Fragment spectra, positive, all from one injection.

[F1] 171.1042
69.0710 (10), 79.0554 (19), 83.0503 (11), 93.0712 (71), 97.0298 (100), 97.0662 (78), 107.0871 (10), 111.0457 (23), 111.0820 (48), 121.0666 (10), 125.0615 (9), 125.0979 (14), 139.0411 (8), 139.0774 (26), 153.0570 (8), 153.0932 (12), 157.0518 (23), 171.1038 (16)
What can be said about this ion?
Neutral losses: H2O to 153.0932, CH4O to 139.0774, CH2O2 to 125.0979, C2H4O2 to 111.0820. Retention time: 4.4 min.

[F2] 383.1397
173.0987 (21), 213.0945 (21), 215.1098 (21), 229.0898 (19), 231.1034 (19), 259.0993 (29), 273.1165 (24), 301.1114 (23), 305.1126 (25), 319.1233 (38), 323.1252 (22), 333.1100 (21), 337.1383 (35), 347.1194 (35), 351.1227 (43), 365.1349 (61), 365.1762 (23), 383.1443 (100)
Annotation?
Probably not a sample metabolite as such: calcium adduct ion, CaC12H29N3O6S+. This scan alone may not settle the call. Retention time: 4.5 min.

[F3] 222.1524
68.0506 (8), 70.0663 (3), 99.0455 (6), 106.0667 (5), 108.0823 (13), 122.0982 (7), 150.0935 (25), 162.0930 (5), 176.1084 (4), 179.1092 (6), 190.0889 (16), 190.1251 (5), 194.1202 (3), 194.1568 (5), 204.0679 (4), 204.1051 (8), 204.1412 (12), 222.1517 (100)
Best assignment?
Neutral losses: H2O to 204.1412, CO to 194.1568, C2H4 to 194.1202, CH4O to 190.1251. Retention time: 4.3 min.

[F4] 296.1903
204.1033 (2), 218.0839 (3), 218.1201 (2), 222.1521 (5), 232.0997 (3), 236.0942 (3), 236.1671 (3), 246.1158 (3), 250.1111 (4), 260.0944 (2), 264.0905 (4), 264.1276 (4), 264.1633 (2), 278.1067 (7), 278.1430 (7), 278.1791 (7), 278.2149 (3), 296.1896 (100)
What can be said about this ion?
Neutral losses: H2O to 278.1791, CH4O to 264.1633. Retention time: 4.5 min.

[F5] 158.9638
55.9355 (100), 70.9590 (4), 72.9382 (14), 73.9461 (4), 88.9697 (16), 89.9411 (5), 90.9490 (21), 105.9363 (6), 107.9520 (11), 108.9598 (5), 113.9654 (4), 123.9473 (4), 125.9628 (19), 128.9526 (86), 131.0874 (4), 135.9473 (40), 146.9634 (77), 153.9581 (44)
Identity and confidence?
Reads as inorganic or metal-containing ion. Retention time: 4.5 min.

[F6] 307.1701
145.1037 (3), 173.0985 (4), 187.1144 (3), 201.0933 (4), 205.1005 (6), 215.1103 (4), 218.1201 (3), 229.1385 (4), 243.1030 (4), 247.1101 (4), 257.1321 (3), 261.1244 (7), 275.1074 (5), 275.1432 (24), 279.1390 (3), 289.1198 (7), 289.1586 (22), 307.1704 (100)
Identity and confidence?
Neutral losses: H2O to 289.1586, C2H4 to 279.1390, CH4O to 275.1432. Retention time: 4.5 min.

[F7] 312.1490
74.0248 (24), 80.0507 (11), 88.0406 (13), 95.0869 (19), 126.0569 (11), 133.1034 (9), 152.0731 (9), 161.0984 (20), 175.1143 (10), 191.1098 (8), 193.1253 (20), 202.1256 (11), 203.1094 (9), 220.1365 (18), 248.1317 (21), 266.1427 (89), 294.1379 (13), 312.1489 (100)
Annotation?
Neutral losses: H2O to 294.1379, CH2O2 to 266.1427. Retention time: 4.1 min.

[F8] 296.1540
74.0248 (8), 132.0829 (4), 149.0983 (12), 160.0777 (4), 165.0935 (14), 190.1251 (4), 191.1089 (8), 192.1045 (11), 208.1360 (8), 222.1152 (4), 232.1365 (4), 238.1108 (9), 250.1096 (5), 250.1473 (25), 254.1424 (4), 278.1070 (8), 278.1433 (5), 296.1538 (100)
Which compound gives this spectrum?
Neutral losses: H2O to 278.1433, C2H2O to 254.1424, CH2O2 to 250.1473. Retention time: 4.1 min.

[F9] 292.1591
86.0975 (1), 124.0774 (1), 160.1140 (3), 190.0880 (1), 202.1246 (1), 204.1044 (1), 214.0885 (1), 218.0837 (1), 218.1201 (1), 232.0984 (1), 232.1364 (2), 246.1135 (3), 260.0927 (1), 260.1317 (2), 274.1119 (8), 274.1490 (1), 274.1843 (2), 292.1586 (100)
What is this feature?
Neutral losses: H2O to 274.1490, CH4O to 260.1317. Retention time: 4.6 min.

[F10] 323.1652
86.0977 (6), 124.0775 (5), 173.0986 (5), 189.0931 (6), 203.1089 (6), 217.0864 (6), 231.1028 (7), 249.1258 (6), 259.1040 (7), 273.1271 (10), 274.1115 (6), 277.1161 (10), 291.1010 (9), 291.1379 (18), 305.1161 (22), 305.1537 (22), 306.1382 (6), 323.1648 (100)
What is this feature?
Neutral losses: NH3 to 306.1382, H2O to 305.1537, CH4O to 291.1379. Retention time: 4.3 min.

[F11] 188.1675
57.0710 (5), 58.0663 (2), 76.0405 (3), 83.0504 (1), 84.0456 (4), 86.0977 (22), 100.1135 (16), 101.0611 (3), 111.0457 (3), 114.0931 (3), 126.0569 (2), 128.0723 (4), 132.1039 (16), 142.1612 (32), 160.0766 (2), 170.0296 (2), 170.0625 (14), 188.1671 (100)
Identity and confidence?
Neutral losses: CH2O2 to 142.1612, C4H8 to 132.1039. Retention time: 4.3 min.

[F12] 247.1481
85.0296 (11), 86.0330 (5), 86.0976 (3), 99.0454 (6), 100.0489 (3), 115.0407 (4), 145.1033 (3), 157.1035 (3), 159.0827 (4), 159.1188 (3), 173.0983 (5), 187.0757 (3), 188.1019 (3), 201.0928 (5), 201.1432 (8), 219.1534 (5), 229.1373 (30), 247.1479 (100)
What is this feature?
Neutral losses: H2O to 229.1373, CO to 219.1534, CH2O2 to 201.1432. Retention time: 4.1 min.

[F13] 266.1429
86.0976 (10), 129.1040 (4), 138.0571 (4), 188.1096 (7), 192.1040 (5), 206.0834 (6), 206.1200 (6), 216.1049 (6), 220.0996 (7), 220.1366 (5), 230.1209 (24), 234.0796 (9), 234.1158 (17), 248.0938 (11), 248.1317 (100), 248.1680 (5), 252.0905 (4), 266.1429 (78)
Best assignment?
Neutral losses: H2O to 248.1317, CH4O to 234.1158, 2 H2O to 230.1209. Retention time: 4.3 min.

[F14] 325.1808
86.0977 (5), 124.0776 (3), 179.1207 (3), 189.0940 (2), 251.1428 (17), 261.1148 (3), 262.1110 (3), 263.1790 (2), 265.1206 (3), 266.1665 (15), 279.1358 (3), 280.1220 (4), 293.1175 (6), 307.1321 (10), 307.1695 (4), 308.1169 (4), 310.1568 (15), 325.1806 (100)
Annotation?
Neutral losses: H2O to 307.1695, C2H7N to 280.1220. Retention time: 4.2 min.

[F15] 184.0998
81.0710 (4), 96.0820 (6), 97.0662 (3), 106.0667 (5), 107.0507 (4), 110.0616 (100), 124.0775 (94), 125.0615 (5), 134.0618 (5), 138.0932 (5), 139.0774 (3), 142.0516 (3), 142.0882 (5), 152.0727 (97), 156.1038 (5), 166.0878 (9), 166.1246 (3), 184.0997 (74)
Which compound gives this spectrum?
Neutral losses: CH4O to 152.0727, C2H4O2 to 124.0775. Retention time: 4.5 min.

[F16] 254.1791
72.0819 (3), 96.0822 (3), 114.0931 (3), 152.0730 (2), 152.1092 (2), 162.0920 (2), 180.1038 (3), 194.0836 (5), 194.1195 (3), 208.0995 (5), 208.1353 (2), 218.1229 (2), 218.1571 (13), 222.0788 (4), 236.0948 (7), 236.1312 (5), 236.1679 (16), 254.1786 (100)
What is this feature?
Neutral losses: H2O to 236.1679, 2 H2O to 218.1571. Retention time: 4.3 min.

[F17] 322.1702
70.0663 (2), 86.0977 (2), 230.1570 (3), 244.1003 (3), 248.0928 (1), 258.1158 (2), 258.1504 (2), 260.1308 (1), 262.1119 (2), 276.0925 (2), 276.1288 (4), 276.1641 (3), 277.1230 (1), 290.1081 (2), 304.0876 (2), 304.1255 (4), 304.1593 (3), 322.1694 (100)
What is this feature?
Neutral losses: H2O to 304.1593, CH2O2 to 276.1641, C2H6O to 276.1288. Retention time: 4.0 min.

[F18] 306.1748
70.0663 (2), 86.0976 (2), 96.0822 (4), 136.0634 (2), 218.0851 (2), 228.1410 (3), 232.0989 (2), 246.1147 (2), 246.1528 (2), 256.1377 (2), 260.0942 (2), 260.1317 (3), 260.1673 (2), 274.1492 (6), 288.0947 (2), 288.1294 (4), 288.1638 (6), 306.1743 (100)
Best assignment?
Neutral losses: H2O to 288.1638, CH4O to 274.1492, C2H6O to 260.1317, C2H4O2 to 246.1528. Retention time: 4.2 min.

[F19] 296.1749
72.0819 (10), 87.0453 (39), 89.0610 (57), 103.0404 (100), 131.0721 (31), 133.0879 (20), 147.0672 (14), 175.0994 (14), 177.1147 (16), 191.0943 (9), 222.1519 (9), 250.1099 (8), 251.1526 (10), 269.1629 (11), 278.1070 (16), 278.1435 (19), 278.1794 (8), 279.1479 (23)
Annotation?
Neutral losses: NH3 to 279.1479, HCN to 269.1629. Retention time: 4.4 min.

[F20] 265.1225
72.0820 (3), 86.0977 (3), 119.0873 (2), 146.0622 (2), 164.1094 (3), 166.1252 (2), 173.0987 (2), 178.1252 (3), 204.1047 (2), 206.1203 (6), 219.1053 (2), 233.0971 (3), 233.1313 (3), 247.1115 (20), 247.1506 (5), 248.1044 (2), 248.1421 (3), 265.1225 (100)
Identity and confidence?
Neutral losses: H2O to 247.1115, CH4O to 233.0971. Retention time: 4.1 min.

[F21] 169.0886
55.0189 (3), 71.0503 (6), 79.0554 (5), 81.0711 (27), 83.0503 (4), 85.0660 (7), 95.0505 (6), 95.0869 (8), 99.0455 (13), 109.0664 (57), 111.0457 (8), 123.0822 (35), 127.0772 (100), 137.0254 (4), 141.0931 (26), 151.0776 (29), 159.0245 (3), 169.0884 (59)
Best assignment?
Neutral losses: H2O to 151.0776, C2H2O to 127.0772, CH2O2 to 123.0822, C2H4O2 to 109.0664. Retention time: 4.1 min.

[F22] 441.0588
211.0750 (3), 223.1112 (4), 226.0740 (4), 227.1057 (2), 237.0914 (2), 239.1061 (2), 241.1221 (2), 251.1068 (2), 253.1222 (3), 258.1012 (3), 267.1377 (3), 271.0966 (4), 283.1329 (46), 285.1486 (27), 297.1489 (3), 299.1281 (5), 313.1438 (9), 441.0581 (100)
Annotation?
Reads as metal adduct ion. Retention time: 4.1 min.

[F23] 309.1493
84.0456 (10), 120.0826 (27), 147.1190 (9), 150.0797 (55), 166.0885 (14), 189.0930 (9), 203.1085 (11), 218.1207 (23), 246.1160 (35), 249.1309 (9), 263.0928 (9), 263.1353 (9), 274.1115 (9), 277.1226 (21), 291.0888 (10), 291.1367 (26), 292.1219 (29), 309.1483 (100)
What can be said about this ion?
Neutral losses: NH3 to 292.1219, CH4O to 277.1226, H2O + NH3 to 274.1115. Retention time: 4.5 min.

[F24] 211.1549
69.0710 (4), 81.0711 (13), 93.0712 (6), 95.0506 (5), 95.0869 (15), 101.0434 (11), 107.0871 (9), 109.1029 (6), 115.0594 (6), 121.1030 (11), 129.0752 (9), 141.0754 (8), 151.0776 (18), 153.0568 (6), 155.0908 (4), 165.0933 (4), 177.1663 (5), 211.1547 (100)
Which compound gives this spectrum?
Best ion formula, uncertain: C10H19N4O+. Another ion of the same compound would help confirm this. Retention time: 4.2 min.

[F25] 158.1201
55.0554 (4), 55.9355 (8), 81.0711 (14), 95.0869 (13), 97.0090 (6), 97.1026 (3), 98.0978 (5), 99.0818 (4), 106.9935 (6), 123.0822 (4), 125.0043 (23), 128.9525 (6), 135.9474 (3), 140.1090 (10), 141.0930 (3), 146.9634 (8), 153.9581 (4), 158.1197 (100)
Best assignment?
Neutral losses: NH3 to 141.0930, H2O to 140.1090, H2O + NH3 to 123.0822, C2H4O2 to 98.0978. Retention time: 4.2 min.

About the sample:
Source given for the study: environmental samples
Preparation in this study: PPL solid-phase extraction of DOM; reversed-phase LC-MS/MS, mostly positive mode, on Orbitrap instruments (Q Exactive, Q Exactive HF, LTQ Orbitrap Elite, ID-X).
Extract: PPL solid-phase extraction
Method: laboratory 16
Material: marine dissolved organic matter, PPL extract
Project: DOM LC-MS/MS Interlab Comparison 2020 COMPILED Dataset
